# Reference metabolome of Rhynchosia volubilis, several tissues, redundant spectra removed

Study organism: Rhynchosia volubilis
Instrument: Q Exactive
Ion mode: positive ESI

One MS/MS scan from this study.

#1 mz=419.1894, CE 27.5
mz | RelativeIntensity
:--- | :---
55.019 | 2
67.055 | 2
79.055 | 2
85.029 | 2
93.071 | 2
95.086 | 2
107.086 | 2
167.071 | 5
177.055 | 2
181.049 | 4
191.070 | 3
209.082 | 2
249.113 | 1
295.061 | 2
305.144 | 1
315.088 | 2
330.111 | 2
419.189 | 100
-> By mass alone: 167.071 C9H11O3+, 107.086 C8H11+, 95.086 C7H11+, 85.029 C4H5O2+. No formula scored well. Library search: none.
